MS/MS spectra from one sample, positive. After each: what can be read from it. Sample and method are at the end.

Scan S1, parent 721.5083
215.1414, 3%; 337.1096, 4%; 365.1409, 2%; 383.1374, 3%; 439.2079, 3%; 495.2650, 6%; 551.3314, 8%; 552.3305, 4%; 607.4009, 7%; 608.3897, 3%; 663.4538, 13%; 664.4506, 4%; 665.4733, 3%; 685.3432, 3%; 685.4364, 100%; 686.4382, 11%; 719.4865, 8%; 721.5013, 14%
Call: Ion formula probably C44H70N2O4P+. This ion alone may not settle the call. Some main peaks are unassigned, so the spectrum may be mixed. Retention 616 s.

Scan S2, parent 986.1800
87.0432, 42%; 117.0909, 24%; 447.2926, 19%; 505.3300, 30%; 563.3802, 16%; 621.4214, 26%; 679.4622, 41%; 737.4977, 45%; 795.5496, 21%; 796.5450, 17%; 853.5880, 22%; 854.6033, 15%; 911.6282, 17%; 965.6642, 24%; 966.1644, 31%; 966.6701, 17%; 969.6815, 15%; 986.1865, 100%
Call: By mass alone: 117.0909 C6H13O2+, 87.0432 C4H7O2+. Retention 606 s.

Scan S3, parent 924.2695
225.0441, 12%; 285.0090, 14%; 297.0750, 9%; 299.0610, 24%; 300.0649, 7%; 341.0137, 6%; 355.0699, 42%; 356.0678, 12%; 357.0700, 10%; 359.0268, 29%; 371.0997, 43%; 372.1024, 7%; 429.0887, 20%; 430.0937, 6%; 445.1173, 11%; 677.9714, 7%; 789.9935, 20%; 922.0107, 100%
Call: Likely siloxane background ion. Confidence 0.95. Retention 595 s.

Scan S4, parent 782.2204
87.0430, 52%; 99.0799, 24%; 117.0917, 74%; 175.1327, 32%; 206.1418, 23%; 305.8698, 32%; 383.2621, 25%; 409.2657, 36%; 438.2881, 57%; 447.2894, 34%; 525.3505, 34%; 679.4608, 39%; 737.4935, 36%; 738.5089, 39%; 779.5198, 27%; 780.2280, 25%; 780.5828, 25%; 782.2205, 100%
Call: By mass alone: 99.0799 C6H11O+, 87.0430 C4H7O2+. Retention 588 s.

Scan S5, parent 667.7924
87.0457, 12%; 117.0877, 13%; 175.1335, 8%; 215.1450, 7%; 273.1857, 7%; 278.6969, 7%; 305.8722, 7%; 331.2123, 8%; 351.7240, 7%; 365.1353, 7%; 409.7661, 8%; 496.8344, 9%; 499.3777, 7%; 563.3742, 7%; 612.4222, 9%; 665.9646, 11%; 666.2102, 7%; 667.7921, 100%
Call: Likely inorganic or metal-containing ion. A better scan would help confirm this. Confidence 0.54. Retention 594 s.

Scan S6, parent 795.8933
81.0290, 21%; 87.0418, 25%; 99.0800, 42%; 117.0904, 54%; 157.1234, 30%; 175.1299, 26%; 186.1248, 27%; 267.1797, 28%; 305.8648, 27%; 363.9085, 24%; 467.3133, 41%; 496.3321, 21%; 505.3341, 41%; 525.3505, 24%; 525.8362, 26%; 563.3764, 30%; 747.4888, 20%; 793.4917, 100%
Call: By mass alone: 117.0904 C6H13O2+, 99.0800 C6H11O+. Retention 625 s.

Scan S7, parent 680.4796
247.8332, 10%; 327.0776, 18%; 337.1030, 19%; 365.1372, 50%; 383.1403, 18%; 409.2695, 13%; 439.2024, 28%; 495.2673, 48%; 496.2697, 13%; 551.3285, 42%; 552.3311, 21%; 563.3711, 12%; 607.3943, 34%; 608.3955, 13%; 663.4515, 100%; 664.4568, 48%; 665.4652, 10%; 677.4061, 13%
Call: Ion formula probably C42H67NO4P+. A better scan would help confirm this. Retention 619 s.

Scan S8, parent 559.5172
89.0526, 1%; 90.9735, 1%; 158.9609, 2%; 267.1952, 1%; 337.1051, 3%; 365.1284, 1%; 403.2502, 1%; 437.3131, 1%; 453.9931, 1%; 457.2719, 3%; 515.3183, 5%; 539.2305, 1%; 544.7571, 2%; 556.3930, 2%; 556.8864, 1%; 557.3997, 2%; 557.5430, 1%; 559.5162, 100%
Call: Ion formula probably C34H68N2NaO2+. This ion alone may not settle the call. Retention 626 s.

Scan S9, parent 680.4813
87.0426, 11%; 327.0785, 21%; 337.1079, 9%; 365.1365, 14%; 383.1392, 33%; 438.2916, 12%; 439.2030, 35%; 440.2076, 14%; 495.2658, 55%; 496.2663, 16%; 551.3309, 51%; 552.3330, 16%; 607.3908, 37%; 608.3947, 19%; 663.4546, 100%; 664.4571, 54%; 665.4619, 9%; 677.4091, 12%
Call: Ion formula probably C42H67NO4P+. Retention 618 s.

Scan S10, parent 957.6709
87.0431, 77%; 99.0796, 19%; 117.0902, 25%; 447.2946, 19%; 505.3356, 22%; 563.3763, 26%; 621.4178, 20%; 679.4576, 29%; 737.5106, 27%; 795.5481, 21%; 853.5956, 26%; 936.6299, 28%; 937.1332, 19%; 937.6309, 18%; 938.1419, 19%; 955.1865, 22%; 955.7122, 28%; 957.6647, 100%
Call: By mass alone: 117.0902 C6H13O2+, 99.0796 C6H11O+, 87.0431 C4H7O2+. Retention 594 s.

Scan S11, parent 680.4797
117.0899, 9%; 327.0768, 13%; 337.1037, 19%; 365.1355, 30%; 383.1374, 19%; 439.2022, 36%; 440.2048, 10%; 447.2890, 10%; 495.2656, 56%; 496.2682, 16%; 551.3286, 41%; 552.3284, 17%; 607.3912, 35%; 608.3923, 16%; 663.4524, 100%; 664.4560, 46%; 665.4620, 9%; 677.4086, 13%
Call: Likely Tris(2,4-di-tert-butylphenyl)phosphate, CC(C)(C)c1ccc(OP(=O)(Oc2ccc(C(C)(C)C)cc2C(C)(C)C)Oc2ccc(C(C)(C)C)cc2C(C)(C)C)c(C(C)(C)C)c1 (C42H63O4P, [M+NH4]+). Retention 619 s.

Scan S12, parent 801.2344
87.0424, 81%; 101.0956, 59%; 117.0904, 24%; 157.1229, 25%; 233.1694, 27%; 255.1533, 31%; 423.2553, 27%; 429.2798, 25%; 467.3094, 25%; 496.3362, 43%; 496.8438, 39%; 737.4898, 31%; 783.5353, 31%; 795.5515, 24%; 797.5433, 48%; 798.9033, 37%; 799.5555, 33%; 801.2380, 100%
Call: By mass alone: 117.0904 C6H13O2+, 101.0956 C6H13O+. Retention 615 s.

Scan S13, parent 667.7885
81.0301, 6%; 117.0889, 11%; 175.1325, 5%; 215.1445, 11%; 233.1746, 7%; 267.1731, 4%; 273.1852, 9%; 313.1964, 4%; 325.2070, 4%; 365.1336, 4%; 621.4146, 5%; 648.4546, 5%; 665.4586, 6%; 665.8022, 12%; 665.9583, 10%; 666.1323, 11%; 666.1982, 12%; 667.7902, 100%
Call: Likely inorganic or metal-containing ion. A better scan would help confirm this. Confidence 0.78. Retention 595 s.

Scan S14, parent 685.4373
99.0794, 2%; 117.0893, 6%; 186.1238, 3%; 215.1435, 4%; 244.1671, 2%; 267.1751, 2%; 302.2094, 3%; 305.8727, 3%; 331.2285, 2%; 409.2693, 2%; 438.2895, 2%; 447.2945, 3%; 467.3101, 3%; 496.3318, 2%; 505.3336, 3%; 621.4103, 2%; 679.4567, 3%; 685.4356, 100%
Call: Ion formula probably C42H63NaO4P+. This ion alone may not settle the call. Retention 616 s.

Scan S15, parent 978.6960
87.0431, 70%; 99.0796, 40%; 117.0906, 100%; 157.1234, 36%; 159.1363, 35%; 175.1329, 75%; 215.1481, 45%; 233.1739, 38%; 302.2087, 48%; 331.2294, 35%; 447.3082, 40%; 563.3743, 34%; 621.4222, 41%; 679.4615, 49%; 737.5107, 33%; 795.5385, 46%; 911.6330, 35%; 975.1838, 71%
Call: By mass alone: 117.0906 C6H13O2+, 87.0431 C4H7O2+. Retention 603 s.

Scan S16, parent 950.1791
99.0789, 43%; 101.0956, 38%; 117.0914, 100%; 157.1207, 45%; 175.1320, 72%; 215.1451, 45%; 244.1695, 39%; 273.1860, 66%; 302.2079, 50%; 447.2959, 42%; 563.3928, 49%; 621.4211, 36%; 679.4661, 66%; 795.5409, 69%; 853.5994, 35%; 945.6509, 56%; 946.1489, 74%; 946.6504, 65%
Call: By mass alone: 101.0956 C6H13O+. Retention 587 s.

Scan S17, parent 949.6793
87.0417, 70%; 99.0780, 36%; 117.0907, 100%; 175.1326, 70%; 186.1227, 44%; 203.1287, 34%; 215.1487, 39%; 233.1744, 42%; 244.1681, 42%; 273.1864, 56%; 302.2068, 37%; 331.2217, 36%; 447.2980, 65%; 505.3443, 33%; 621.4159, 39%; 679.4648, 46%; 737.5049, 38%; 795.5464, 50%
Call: By mass alone: 117.0907 C6H13O2+. Retention 592 s.

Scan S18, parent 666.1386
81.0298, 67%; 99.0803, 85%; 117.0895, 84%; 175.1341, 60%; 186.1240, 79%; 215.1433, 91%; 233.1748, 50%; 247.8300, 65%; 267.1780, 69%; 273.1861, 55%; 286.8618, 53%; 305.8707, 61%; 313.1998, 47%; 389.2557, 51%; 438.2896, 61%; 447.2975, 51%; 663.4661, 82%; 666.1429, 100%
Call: Likely inorganic or metal-containing ion. A better scan would help confirm this. Confidence 0.78. Retention 598 s.

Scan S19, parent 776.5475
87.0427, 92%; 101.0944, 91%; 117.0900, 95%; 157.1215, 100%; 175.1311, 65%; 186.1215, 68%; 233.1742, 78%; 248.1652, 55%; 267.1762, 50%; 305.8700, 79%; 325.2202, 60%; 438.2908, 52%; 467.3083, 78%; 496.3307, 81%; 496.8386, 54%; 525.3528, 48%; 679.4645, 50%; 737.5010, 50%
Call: By mass alone: 157.1215 C9H17O2+. Retention 590 s.

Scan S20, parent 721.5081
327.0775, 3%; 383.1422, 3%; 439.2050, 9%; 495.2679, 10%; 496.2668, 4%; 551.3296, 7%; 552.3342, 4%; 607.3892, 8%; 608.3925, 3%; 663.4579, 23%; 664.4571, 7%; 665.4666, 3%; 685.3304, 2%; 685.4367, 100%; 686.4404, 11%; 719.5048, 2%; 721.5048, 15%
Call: Ion formula probably C44H70N2O4P+. This ion alone may not settle the call. Some main peaks are unassigned, so the spectrum may be mixed. Retention 618 s.

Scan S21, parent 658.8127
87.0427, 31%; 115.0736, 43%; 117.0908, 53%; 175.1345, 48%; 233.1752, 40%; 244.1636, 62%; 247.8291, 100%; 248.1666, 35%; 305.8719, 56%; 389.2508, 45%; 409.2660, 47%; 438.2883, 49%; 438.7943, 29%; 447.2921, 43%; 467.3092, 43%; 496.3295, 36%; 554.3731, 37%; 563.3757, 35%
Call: By mass alone: 117.0908 C6H13O2+. Retention 604 s.

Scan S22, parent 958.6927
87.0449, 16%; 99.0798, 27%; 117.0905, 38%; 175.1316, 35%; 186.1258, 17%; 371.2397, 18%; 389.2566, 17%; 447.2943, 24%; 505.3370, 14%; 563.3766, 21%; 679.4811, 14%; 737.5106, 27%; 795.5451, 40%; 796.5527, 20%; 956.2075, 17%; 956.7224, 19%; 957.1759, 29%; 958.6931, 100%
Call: By mass alone: 117.0905 C6H13O2+, 99.0798 C6H11O+. Retention 584 s.

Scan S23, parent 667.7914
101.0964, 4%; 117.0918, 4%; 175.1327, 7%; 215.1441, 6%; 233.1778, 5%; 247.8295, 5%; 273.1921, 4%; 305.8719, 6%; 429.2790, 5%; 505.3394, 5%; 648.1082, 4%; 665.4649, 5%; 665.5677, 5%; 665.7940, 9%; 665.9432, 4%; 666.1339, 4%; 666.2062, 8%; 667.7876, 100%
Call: Likely inorganic or metal-containing ion. A better scan would help confirm this. Confidence 0.78. Retention 596 s.

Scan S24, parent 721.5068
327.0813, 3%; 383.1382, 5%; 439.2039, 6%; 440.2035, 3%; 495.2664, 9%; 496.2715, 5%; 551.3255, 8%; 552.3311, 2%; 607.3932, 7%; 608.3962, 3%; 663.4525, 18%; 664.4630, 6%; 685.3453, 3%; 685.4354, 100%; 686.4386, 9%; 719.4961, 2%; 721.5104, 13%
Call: Ion formula probably C44H70N2O4P+. This ion alone may not settle the call. Some main peaks are unassigned, so the spectrum may be mixed. Retention 617 s.

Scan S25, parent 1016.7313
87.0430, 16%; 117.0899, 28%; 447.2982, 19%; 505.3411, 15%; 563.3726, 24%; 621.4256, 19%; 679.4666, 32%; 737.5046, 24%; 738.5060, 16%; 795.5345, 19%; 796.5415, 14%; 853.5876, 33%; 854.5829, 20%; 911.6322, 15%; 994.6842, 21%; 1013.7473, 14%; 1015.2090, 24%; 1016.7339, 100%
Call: By mass alone: 87.0430 C4H7O2+. Retention 622 s.

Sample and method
Sample origin: Homo sapiens
MS platform: maXis
Material: feces
Study: Danone fermentation study
Keywords: fecal, fermentation, fermented foods
